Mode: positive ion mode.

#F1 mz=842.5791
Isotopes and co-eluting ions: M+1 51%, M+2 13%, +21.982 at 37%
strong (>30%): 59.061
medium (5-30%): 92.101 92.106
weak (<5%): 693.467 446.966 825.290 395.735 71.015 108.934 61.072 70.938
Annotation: Tentative composition C50H76N5O6+. This ion alone may not settle the call. tR 2.6 min. CE 30.
Peak assignments: 59.061 C2H7N2+

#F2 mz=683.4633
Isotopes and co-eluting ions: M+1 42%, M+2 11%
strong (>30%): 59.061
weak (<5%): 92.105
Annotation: Tentative composition C40H63N2O7+. This ion alone may not settle the call. tR 2.6 min. CE 30.
Peak assignments: 59.061 C2H7N2+

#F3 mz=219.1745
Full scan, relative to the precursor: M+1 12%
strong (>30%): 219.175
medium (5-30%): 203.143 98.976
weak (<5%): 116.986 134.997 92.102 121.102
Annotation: Tentative composition C15H23O+. A better scan would help confirm this. tR 2.6 min. CE 30.

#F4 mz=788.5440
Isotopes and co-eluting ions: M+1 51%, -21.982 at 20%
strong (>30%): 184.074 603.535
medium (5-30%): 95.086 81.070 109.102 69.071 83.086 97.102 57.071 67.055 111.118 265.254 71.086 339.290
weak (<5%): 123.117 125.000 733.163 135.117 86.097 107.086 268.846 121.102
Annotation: Tentative composition C40H80NNaO10P+. This ion alone may not settle the call. tR 2.6 min. CE 30.
Peak assignments: 57.071 C4H9+; 67.055 C5H7+; 69.071 C5H9+; 71.086 C5H11+; 81.070 C6H9+; 83.086 C6H11+; 95.086 C7H11+; 97.102 C7H13+; 109.102 C8H13+; 111.118 C8H15+; 123.117 C9H15+; 265.254 C18H33O+; 339.290 C19H40NaO3+; 603.535 C37H72NaO4+

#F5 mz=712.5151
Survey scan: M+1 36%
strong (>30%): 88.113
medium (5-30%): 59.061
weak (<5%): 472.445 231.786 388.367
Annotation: Small ions: 88.113 C5H14N+, 59.061 C2H7N2+. tR 2.6 min. CE 30.

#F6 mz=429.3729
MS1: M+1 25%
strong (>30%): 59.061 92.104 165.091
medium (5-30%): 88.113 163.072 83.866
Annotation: Tentative composition C29H49O2+. A better scan would help confirm this. Much of the strong signal is not assigned to this ion. tR 2.6 min. CE 30.

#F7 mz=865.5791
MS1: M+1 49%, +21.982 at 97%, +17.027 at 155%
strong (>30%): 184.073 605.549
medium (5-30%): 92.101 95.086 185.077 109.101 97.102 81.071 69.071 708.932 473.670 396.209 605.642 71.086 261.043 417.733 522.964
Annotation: Small ions: 109.101 C8H13+, 97.102 C7H13+, 95.086 C7H11+, 81.071 C6H9+, 71.086 C5H11+, 69.071 C5H9+. tR 2.7 min. CE 30.

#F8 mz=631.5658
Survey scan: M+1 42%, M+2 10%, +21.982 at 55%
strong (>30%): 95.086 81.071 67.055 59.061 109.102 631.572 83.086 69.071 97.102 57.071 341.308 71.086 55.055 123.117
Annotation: Tentative composition C41H75O4+. tR 2.7 min. CE 30.
Peak assignments: 55.055 C4H7+; 57.071 C4H9+; 67.055 C5H7+; 69.071 C5H9+; 71.086 C5H11+; 81.071 C6H9+; 83.086 C6H11+; 95.086 C7H11+; 97.102 C7H13+; 109.102 C8H13+; 123.117 C9H15+; 341.308 C21H41O3+; 631.572 C41H75O4+ precursor

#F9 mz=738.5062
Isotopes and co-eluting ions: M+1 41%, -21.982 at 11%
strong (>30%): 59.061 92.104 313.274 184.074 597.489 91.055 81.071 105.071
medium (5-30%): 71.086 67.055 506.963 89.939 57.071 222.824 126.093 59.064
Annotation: The ion is C39H74NNaO8P+. This ion alone may not settle the call. tR 2.7 min. CE 30.

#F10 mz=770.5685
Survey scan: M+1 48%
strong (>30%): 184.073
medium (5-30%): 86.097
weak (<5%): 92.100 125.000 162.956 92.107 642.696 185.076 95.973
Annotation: Tentative composition C43H81NO8P+. tR 2.7 min. CE 30.
Peak assignments: 86.097 C5H12N+; 184.073 C5H15NO4P+

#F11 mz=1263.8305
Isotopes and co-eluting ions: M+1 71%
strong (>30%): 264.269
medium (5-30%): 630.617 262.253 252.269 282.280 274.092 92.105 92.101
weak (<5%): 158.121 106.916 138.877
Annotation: Tentative composition C65H119N2O21+. The call may need more than this one scan. tR 2.7 min. CE 30.

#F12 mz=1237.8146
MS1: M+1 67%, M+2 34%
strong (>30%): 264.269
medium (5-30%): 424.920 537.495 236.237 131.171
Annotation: Tentative composition C63H117N2O21+. tR 2.7 min. CE 30.

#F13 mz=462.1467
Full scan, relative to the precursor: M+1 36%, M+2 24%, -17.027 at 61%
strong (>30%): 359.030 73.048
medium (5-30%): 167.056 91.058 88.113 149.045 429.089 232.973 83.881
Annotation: Likely siloxane background ion. tR 2.7 min. CE 30.

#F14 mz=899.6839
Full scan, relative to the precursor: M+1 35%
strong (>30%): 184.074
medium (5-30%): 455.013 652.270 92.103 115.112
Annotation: Likely the lipid PC 42:4;O (C50H92NO9P, [M+NH4]+). tR 2.8 min. CE 30.
Peak assignments: 115.112 C7H15O+; 184.074 C5H15NO4P+

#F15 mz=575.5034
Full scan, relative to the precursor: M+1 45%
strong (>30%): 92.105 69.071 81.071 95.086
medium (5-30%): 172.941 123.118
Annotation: Tentative composition C37H67O4+. tR 2.8 min. CE 30.
Peak assignments: 69.071 C5H9+; 81.071 C6H9+; 95.086 C7H11+; 123.118 C9H15+

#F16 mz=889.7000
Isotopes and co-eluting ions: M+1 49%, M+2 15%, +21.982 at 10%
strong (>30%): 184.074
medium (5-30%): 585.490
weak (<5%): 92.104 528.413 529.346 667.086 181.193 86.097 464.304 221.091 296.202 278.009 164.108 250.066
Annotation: Tentatively the lipid PS O-43:2 (C49H94NO9P, [M+NH4]+). A better scan would help confirm this. tR 2.8 min. CE 30.
Peak assignments: 86.097 C5H12N+; 164.108 C10H14NO+; 184.074 C5H15NO4P+; 278.009 C8H9NO8P+; 296.202 C20H26NO+; 464.304 C26H42NO6+

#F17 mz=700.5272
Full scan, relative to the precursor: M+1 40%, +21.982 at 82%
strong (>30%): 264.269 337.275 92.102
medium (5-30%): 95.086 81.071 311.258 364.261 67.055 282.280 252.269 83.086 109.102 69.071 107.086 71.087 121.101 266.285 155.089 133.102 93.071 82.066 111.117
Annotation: The ion is C39H75NO7P+. Likely class: Glycerophospholipids. tR 2.9 min. CE 30.
Peak assignments: 67.055 C5H7+; 69.071 C5H9+; 71.087 C5H11+; 81.071 C6H9+; 82.066 C5H8N+; 83.086 C6H11+; 93.071 C7H9+; 95.086 C7H11+; 107.086 C8H11+; 109.102 C8H13+; 111.117 C8H15+; 121.101 C9H13+; 133.102 C10H13+; 266.285 C18H36N+; 282.280 C18H36NO+; 337.275 C21H37O3+

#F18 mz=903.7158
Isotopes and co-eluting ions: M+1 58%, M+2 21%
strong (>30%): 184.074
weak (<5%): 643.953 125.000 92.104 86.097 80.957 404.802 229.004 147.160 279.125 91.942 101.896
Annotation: C50H100N2O9P+; most likely C50H96NO9P as [M+NH4]+. No structure assigned. tR 2.9 min. CE 30.
Peak assignments: 184.074 C5H15NO4P+

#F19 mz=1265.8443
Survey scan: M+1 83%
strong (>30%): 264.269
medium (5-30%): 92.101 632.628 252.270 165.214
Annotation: Tentative composition C65H121N2O21+. tR 2.9 min. CE 30.

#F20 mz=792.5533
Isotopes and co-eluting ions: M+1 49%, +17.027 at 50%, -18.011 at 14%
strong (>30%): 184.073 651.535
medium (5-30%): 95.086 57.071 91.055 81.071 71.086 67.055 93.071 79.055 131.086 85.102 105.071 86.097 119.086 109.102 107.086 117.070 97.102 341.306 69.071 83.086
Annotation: Tentative composition C45H79NO8P+. tR 2.9 min. CE 30.
Peak assignments: 57.071 C4H9+; 67.055 C5H7+; 69.071 C5H9+; 71.086 C5H11+; 79.055 C6H7+; 81.071 C6H9+; 83.086 C6H11+; 85.102 C6H13+; 86.097 C5H12N+; 91.055 C7H7+; 93.071 C7H9+; 95.086 C7H11+; 97.102 C7H13+; 105.071 C8H9+; 107.086 C8H11+; 109.102 C8H13+; 117.070 C9H9+; 119.086 C9H11+; 131.086 C10H11+; 184.073 C5H15NO4P+; 341.306 C21H41O3+

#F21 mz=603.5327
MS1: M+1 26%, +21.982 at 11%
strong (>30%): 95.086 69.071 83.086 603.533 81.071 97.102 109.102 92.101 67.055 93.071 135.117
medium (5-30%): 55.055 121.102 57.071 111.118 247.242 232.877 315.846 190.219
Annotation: Small ions: 135.117 C10H15+, 121.102 C9H13+, 111.118 C8H15+, 109.102 C8H13+, 97.102 C7H13+, 95.086 C7H11+, 93.071 C7H9+, 83.086 C6H11+, 81.071 C6H9+, 69.071 C5H9+, 67.055 C5H7+, 57.071 C4H9+, 55.055 C4H7+. Formula candidates: C39H71O4+, score 0.28. tR 2.9 min. CE 30.

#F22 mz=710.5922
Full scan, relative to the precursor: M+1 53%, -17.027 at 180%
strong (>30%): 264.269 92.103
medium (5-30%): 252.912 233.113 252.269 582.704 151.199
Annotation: Tentative composition C42H80NO7+. A better scan would help confirm this. tR 2.9 min. CE 30.

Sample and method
Species: Homo sapiens
Mass spectrometer: Thermo Q Exactive Orbitrap
Sample: material: melanoma cells; extract: methanol; method: positive ion mode, C18 reversed phase; strain: A375; chromatography: Reversed phase; Phenomenex Kinetex C18 (30 x 2.1mm,1.7 um)
Title: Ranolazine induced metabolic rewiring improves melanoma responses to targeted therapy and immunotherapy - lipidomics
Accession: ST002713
